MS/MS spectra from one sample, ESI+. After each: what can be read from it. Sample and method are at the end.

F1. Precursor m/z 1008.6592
[86.097,999] C5H12N+
[199.180,305] C11H23N2O+
[227.176,243] C12H23N2O2+
[201.123,229] C9H17N2O3+
[324.218,198]
[685.450,193]
[84.045,187] C4H6NO+
[342.232,155]
[328.186,115] C15H26N3O5+
[229.118,115] C10H17N2O4+
Result: Likely formula C51H89N7O13 ([M+H]+, ion C51H90N7O13+). Likely class: Peptidomimetics. Retention 5.6 min.
Possible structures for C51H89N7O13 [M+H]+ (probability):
- Surfactin A, CC(C)CCCCCCCC1CC(=O)NC(CCC(=O)O)C(=O)NC(CC(C)C)C(=O)NC(CC(C)C)C(=O)NC(C(C)C)C(=O)NC(CC(=O)O)C(=O)NC(CC(C)C)C(=O)NC(CC(C)C)C(=O)O1 (0.30)
- CCC(C)CCCCCCC1CC(=O)NC(CCC(=O)O)C(=O)NC(CC(C)C)C(=O)NC(CC(C)C)C(=O)NC(C(C)C)C(=O)NC(CC(=O)O)C(=O)NC(CC(C)C)C(=O)NC(C(C)CC)C(=O)O1 (0.16)
- CCC(C)CCCCCCC1CC(=O)NC(CCC(=O)O)C(=O)NC(CC(C)C)C(=O)NC(CC(C)C)C(=O)NC(C(C)C)C(=O)NC(CC(=O)O)C(=O)NC(CC(C)C)C(=O)NC(CC(C)C)C(=O)O1 (0.16)
- CCC(C)C1NC(=O)C(CC(C)C)NC(=O)C(CC(=O)O)NC(=O)C(C(C)C)NC(=O)C(CC(C)C)NC(=O)C(CC(C)C)NC(=O)C(CCC(=O)O)NC(=O)CC(CCCCCCCC(C)C)OC1=O (0.13)
- other (0.25)

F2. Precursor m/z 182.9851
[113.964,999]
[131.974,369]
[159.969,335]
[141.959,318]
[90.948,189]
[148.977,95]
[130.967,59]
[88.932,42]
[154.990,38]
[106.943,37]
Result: Reads as inorganic or metal-containing ion. Retention 4.9 min.

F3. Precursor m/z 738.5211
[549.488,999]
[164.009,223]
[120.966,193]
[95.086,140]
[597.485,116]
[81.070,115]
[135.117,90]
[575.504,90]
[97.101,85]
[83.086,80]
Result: Low-mass fragments fit 135.117 C10H15+, 97.101 C7H13+, 95.086 C7H11+, 83.086 C6H11+, 81.070 C6H9+. Formula: undetermined. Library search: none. Retention 5.2 min.

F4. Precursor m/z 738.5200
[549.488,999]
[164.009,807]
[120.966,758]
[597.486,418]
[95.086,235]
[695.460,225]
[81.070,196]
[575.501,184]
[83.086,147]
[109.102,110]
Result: Low-mass fragments fit 109.102 C8H13+, 95.086 C7H11+, 83.086 C6H11+, 81.070 C6H9+. Formula: undetermined. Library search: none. Retention 5.7 min.

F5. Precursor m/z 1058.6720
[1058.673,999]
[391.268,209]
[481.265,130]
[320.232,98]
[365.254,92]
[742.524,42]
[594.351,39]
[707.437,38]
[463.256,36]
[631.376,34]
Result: Likely formula C53H93N7O13 ([M+Na]+, ion C53H93N7NaO13+). Likely class: Peptidomimetics. Retention 5.7 min.
Possible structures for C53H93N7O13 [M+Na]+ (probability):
- Surfactin C, CC(C)CCCCCCCCCC1CC(O)=NC(CCC(=O)O)C(O)=NC(CC(C)C)C(O)=NC(CC(C)C)C(O)=NC(C(C)C)C(O)=NC(CC(=O)O)C(O)=NC(CC(C)C)C(O)=NC(CC(C)C)C(=O)O1 (0.18)
- CC(C)CCCCCCCCCCC1OC(=O)C(CC(C)C)NC(=O)C(CC(C)C)NC(=O)C(CC(=O)O)NC(=O)C(C(C)C)NC(=O)C(CC(C)C)NC(=O)C(CC(C)C)NC(=O)C(CCC(=O)O)NC1=O (0.10)
- CCCCCCCCCCCCC1CC(=O)NC(CCC(=O)O)C(=O)NC(CC(C)C)C(=O)NC(CC(C)C)C(=O)NC(C(C)C)C(=O)NC(CC(=O)O)C(=O)NC(CC(C)C)C(=O)NC(CC(C)C)C(=O)O1 (0.07)
- CCC(C)CCCCCCCCC1CC(O)=NC(CCC(=O)O)C(O)=NC(CC(C)C)C(O)=NC(CC(C)C)C(O)=NC(C(C)C)C(O)=NC(CC(=O)O)C(O)=NC(CC(C)C)C(O)=NC(CC(C)C)C(=O)O1 (0.06)
- CCC(C)CCCCCCCCC1CC(=O)NC(CCC(=O)O)C(=O)NC(CC(C)C)C(=O)NC(CC(C)C)C(=O)NC(C(C)C)C(=O)NC(CC(=O)O)C(=O)NC(CC(C)C)C(=O)NC(C(C)CC)C(=O)O1 (0.05)
- other (0.54)

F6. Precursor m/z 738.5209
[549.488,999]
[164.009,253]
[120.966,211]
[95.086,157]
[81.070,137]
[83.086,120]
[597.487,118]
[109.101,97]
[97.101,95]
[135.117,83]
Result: Low-mass fragments fit 135.117 C10H15+, 109.101 C8H13+, 97.101 C7H13+, 95.086 C7H11+, 83.086 C6H11+, 81.070 C6H9+. Formula: undetermined. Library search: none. Retention 5.3 min.

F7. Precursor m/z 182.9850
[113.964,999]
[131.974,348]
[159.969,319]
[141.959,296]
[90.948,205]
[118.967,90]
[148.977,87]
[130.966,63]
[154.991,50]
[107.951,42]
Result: Reads as inorganic or metal-containing ion. Retention 5.1 min.

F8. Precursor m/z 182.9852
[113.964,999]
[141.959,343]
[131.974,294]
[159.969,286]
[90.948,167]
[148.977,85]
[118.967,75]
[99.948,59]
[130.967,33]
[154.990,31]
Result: Reads as inorganic or metal-containing ion. Retention 5.5 min.

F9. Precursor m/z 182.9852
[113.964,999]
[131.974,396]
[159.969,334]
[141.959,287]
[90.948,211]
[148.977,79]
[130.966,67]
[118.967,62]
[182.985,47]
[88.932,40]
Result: Reads as inorganic or metal-containing ion. Retention 5.2 min.

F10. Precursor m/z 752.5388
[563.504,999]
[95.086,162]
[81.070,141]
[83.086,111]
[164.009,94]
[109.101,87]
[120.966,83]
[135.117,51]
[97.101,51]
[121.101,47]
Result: Low-mass fragments fit 135.117 C10H15+, 109.101 C8H13+, 97.101 C7H13+, 95.086 C7H11+, 83.086 C6H11+, 81.070 C6H9+. Formula: undetermined. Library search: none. Retention 5.6 min.

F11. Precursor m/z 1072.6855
[1072.692,999] C54H95N7NaO13+ precursor
[391.268,224]
[320.233,100] C18H30N3O2+
[481.264,92]
[445.670,67]
[997.949,66]
[765.268,66]
[851.441,62]
[571.342,58]
[138.126,57] C7H17NNa+
Result: Ion formula probably C54H95N7NaO13+. Retention 5.8 min.
Possible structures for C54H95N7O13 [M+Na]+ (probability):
- Surfactin D, CC(C)CCCCCCCCCCC1CC(=O)NC(CCC(=O)O)C(=O)NC(CC(C)C)C(=O)NC(CC(C)C)C(=O)NC(C(C)C)C(=O)NC(CC(=O)O)C(=O)NC(CC(C)C)C(=O)NC(CC(C)C)C(=O)O1 (0.10)
- other (0.90)

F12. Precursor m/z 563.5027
[563.504,999] C36H67O4+ precursor
[95.086,506] C7H11+
[109.101,414] C8H13+
[81.070,379] C6H9+
[83.086,262] C6H11+
[85.101,213] C6H13+
[97.101,168] C7H13+
[135.117,163] C10H15+
[123.117,86] C9H15+
[121.101,79] C9H13+
Result: Ion formula probably C36H67O4+. Retention 5.4 min.

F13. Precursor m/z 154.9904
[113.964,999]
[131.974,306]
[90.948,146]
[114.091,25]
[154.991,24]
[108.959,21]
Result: Reads as inorganic or metal-containing ion. Retention 4.8 min.

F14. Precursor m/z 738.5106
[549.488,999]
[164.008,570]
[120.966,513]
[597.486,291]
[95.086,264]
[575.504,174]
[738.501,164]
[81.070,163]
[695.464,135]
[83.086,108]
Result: Low-mass fragments fit 95.086 C7H11+, 83.086 C6H11+, 81.070 C6H9+. Formula: undetermined. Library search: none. Retention 5.6 min.

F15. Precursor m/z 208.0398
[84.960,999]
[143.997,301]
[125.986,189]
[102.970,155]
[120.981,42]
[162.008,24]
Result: Likely calcium adduct ion: CaC7H10N3O2+. Retention 4.7 min.

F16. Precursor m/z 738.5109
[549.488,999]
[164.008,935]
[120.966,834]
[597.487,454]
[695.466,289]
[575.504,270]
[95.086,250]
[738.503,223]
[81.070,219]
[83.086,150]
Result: Low-mass fragments fit 95.086 C7H11+, 83.086 C6H11+, 81.070 C6H9+. Formula: undetermined. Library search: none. Retention 5.7 min.

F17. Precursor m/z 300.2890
[76.076,999] C3H10NO+
[282.280,333] C18H36NO+ (loss of H2O)
[300.291,326] C18H38NO2+ precursor
[95.086,67] C7H11+
[283.263,63] C18H35O2+ (loss of NH3)
[89.060,54]
[283.174,46]
[81.070,45] C6H9+
[109.102,43] C8H13+ (loss of C10H25NO2)
[97.101,43] C7H13+
Result: Tentatively N-(2-hydroxypropyl)pentadecanamide, CCCCCCCCCCCCCCC(=O)NCC(C)O or a related isomer (C18H37NO2, [M+H]+). Likely class: Fatty Acyls. Retention 5.4 min.
Possible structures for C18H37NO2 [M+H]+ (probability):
- N-(2-hydroxypropyl)pentadecanamide, CCCCCCCCCCCCCCC(=O)NCC(C)O (0.66)
- N-(3-hydroxypropyl)pentadecanamide, CCCCCCCCCCCCCCC(=O)NCCCO (0.08)
- other (0.26)

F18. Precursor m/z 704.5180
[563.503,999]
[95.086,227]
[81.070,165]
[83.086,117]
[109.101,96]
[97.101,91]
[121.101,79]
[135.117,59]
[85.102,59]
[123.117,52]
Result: Low-mass fragments fit 135.117 C10H15+, 123.117 C9H15+, 121.101 C9H13+, 109.101 C8H13+, 97.101 C7H13+, 95.086 C7H11+, 85.102 C6H13+, 83.086 C6H11+, 81.070 C6H9+. Formula: undetermined. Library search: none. Retention 5.8 min.

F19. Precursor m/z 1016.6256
[1016.623,999] C50H87N7NaO13+ precursor
[391.267,265]
[320.229,125] C13H30N5O4+
[978.104,73]
[481.264,72]
[274.176,67]
[111.952,58]
[139.929,56]
[90.925,53]
Result: Tentatively CCCCCCCCCC1CC(=O)NC(CCC(=O)O)C(=O)NC(CC(C)C)C(=O)NC(CC(C)C)C(=O)NC(C(C)C)C(=O)NC(CC(=O)O)C(=O)NC(CC(C)C)C(=O)NC(CC(C)C)C(=O)O1 or a related isomer (C50H87N7O13, [M+Na]+). Likely class: Peptidomimetics. Retention 5.5 min.
Possible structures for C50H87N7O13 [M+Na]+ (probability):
- CC(C)CCCCCCCC1CC(=O)NC(CCC(=O)O)C(=O)NC(CC(C)C)C(=O)NC(CC(C)C)C(=O)NC(C(C)C)C(=O)NC(CC(=O)O)C(=O)NC(CC(C)C)C(=O)NC(C(C)C)C(=O)O1 (0.11)
- CCCCCCCCCC1CC(=O)NC(CCC(=O)O)C(=O)NC(CC(C)C)C(=O)NC(CC(C)C)C(=O)NC(C(C)C)C(=O)NC(CC(=O)O)C(=O)NC(CC(C)C)C(=O)NC(CC(C)C)C(=O)O1 (0.09)
- CCC(C)CCCCCCC1CC(=O)NC(CCC(=O)O)C(=O)NC(CC(C)C)C(=O)NC(CC(C)C)C(=O)NC(C(C)C)C(=O)NC(CC(=O)O)C(=O)NC(CC(C)C)C(=O)NC(C(C)C)C(=O)O1 (0.04)
- other (0.76)

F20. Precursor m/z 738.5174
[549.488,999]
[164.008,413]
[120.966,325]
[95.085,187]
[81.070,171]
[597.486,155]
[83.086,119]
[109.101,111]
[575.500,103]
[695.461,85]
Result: Low-mass fragments fit 109.101 C8H13+, 95.085 C7H11+, 83.086 C6H11+, 81.070 C6H9+. Formula: undetermined. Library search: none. Retention 5.4 min.

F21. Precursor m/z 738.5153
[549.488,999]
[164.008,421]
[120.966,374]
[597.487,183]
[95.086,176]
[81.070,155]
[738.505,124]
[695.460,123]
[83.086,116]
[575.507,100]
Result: Low-mass fragments fit 95.086 C7H11+, 83.086 C6H11+, 81.070 C6H9+. Formula: undetermined. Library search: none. Retention 5.5 min.

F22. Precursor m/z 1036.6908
[86.097,999] C5H12N+
[199.181,322] C11H23N2O+
[227.176,270] C12H23N2O2+
[685.450,223]
[201.123,222] C9H17N2O3+
[352.249,214]
[370.259,201]
[84.045,195] C4H6NO+
[441.271,133]
[328.187,127]
Result: Likely formula C53H93N7O13 ([M+H]+, ion C53H94N7O13+). Likely class: Peptidomimetics. Retention 5.7 min.
Possible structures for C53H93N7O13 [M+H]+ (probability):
- Surfactin C, CC(C)CCCCCCCCCC1CC(O)=NC(CCC(=O)O)C(O)=NC(CC(C)C)C(O)=NC(CC(C)C)C(O)=NC(C(C)C)C(O)=NC(CC(=O)O)C(O)=NC(CC(C)C)C(O)=NC(CC(C)C)C(=O)O1 (0.30)
- CCCCCCCCCCCCC1CC(=O)NC(CCC(=O)O)C(=O)NC(CC(C)C)C(=O)NC(CC(C)C)C(=O)NC(C(C)C)C(=O)NC(CC(=O)O)C(=O)NC(CC(C)C)C(=O)NC(CC(C)C)C(=O)O1 (0.15)
- CC(C)CCCCCCCCCCC1OC(=O)C(CC(C)C)NC(=O)C(CC(C)C)NC(=O)C(CC(=O)O)NC(=O)C(C(C)C)NC(=O)C(CC(C)C)NC(=O)C(CC(C)C)NC(=O)C(CCC(=O)O)NC1=O (0.07)
- CCC(C)CCCCCCCCC1CC(O)=NC(CCC(=O)O)C(O)=NC(CC(C)C)C(O)=NC(CC(C)C)C(O)=NC(C(C)C)C(O)=NC(CC(=O)O)C(O)=NC(CC(C)C)C(O)=NC(CC(C)C)C(=O)O1 (0.06)
- CCC(C)CCCCCCCCC1CC(=O)NC(CCC(=O)O)C(=O)NC(CC(C)C)C(=O)NC(CC(C)C)C(=O)NC(C(C)C)C(=O)NC(CC(=O)O)C(=O)NC(CC(C)C)C(=O)NC(C(C)CC)C(=O)O1 (0.05)
- other (0.37)

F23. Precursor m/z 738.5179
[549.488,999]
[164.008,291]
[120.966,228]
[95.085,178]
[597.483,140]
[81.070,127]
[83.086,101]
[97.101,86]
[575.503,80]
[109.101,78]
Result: Low-mass fragments fit 109.101 C8H13+, 97.101 C7H13+, 95.085 C7H11+, 83.086 C6H11+, 81.070 C6H9+. Formula: undetermined. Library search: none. Retention 5.3 min.

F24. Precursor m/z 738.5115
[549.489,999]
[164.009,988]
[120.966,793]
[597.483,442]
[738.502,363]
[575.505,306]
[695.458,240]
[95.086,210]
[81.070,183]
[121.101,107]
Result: Low-mass fragments fit 121.101 C9H13+, 95.086 C7H11+, 81.070 C6H9+. Formula: undetermined. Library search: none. Retention 5.9 min.

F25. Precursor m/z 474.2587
[431.217,999] C19H37NaO7P+ (loss of C2H5N)
[311.259,217] C19H35O3+ (loss of C2H7NNaO4P)
[474.262,210] C21H42NNaO7P+ precursor
[413.205,147] C19H35NaO6P+ (loss of C2H7NO)
[120.966,122]
[195.004,49] C3H9NaO6P+
[207.824,23]
[218.755,22]
Result: Tentatively the lipid LPE 16:1 (C21H42NO7P, [M+Na]+). Retention 5.0 min.

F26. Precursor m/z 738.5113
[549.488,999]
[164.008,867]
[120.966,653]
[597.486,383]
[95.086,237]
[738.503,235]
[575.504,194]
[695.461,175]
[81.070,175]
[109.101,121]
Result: Low-mass fragments fit 109.101 C8H13+, 95.086 C7H11+, 81.070 C6H9+. Formula: undetermined. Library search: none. Retention 5.6 min.

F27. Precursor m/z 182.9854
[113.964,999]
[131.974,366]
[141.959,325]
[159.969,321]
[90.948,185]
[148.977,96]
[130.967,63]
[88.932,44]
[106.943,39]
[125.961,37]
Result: Reads as inorganic or metal-containing ion. Retention 4.7 min.

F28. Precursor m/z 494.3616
[353.306,999] C22H41O3+ (loss of C5H7N3O2)
[86.097,458] C5H12N+
[264.232,198] C17H30NO+
[203.139,148] C9H19N2O3+
[322.310,146] C21H40NO+ (loss of C6H8N2O4)
[310.238,144] C18H32NO3+ (loss of C9H16N2O2)
[466.364,130] C26H48N3O4+ (loss of CO)
[154.159,128] C10H20N+
[155.011,69]
[95.086,68] C7H11+
Result: Likely formula C27H47N3O5 ([M+H]+, ion C27H48N3O5+). This scan alone may not settle the call. Retention 5.3 min.

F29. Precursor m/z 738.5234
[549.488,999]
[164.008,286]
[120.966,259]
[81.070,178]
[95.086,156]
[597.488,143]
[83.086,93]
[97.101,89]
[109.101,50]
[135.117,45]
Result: Low-mass fragments fit 97.101 C7H13+, 95.086 C7H11+, 83.086 C6H11+, 81.070 C6H9+. Formula: undetermined. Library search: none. Retention 5.2 min.

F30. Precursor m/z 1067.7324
[86.097,999] C5H12N+
[199.180,319] C11H23N2O+
[227.176,285] C12H23N2O2+
[201.123,226] C9H17N2O3+
[370.260,195]
[84.045,185] C4H6NO+
[352.249,184]
[685.451,175]
[229.118,145] C10H17N2O4+
[328.186,124] C15H26N3O5+
Result: Likely formula C54H95N7O13 ([M+NH4]+, ion C54H99N8O13+). Likely class: Peptidomimetics. Retention 5.8 min.
Possible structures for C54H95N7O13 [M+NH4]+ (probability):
- Surfactin D, CC(C)CCCCCCCCCCC1CC(=O)NC(CCC(=O)O)C(=O)NC(CC(C)C)C(=O)NC(CC(C)C)C(=O)NC(C(C)C)C(=O)NC(CC(=O)O)C(=O)NC(CC(C)C)C(=O)NC(CC(C)C)C(=O)O1 (0.10)
- other (0.90)

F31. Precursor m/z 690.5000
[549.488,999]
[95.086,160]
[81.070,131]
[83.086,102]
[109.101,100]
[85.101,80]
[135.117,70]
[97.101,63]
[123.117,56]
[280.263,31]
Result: Low-mass fragments fit 135.117 C10H15+, 123.117 C9H15+, 109.101 C8H13+, 97.101 C7H13+, 95.086 C7H11+, 85.101 C6H13+, 83.086 C6H11+, 81.070 C6H9+. Formula: undetermined. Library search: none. Retention 4.9 min.

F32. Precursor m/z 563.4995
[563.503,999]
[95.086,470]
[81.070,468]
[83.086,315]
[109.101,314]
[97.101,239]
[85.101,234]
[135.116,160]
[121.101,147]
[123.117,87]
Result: Low-mass fragments fit 135.116 C10H15+, 123.117 C9H15+, 121.101 C9H13+, 109.101 C8H13+, 97.101 C7H13+, 95.086 C7H11+, 85.101 C6H13+, 83.086 C6H11+, 81.070 C6H9+. Ranked ion formulas (unconfirmed): C31H67N2O6+ (87% of fragment height). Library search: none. Retention 5.4 min.

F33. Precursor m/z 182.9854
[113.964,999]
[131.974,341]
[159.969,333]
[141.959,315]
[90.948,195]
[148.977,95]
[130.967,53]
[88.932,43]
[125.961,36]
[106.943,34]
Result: Reads as inorganic or metal-containing ion. Retention 4.8 min.

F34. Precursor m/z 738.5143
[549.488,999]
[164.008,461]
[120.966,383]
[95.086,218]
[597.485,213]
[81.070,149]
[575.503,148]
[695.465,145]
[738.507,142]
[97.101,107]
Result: Low-mass fragments fit 97.101 C7H13+, 95.086 C7H11+, 81.070 C6H9+. Formula: undetermined. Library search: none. Retention 5.6 min.

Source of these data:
Listed for the study as a whole: Pseudomonas, Bacillus
MS platform: Q Exactive
Run details: medium: LB; time: 96 hours
Study: Pseud Bac timecourse
Accession: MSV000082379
